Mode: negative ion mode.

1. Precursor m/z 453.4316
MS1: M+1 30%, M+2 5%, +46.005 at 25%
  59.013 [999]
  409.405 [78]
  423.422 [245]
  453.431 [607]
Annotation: Ion formula C29H57O3-; adduct and structure open. Retention time: 664 s. Collision energy 30.

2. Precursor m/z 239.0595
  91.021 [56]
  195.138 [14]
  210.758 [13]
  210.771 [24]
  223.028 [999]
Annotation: Formula candidates: C11H12ClN2O2- (62% of fragment height); C8H15O6S- (62% of fragment height). The first would be C11H13ClN2O2 as [M-H]-. Retention time: 665 s. Collision energy 30.

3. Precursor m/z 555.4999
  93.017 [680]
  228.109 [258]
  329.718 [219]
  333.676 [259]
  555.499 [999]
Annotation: Tentative composition C34H67O5-. Another ion of the same compound would help confirm this. Some main peaks are unassigned, so the spectrum may be mixed. The spectrum may be mixed. Retention time: 665 s. Collision energy 30.

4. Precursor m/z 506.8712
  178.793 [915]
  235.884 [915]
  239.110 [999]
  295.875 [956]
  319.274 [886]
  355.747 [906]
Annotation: Likely inorganic or metal-containing ion. The spectrum may be mixed. Retention time: 665 s. Collision energy 30.

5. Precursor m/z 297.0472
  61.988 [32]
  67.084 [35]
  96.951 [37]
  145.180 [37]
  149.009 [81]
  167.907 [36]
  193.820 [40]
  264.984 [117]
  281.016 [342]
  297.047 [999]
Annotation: Likely inorganic or metal-containing ion. This scan alone may not settle the call. The spectrum may be mixed. Retention time: 665 s. Collision energy 30.

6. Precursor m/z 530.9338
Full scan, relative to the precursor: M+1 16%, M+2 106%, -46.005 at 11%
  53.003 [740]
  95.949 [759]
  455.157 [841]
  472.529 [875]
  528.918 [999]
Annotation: Likely inorganic or metal-containing ion. Retention time: 667 s. Collision energy 30.

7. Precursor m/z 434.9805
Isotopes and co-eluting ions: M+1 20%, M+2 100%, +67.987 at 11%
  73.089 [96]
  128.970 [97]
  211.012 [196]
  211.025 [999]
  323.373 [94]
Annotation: Formula candidates: C12H7N2O16- (61% of fragment height). Retention time: 667 s. Collision energy 30.

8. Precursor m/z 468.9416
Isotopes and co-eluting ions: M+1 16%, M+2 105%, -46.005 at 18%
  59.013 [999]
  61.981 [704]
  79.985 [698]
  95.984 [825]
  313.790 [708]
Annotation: Likely inorganic or metal-containing ion. Retention time: 668 s. Collision energy 30.

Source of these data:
MS platform: Thermo Q Exactive HF-X Orbitrap
Run type: pooled QC
Method: reversed phase C30, polarity switching
Sample metadata: sample source: Plasma VLDL Fraction; material: Blood (plasma); chromatography: Reversed phase; Thermo Accucore C30 (150 x 2.1 mm, 2.6 µm); sec fraction: QC Pool
Data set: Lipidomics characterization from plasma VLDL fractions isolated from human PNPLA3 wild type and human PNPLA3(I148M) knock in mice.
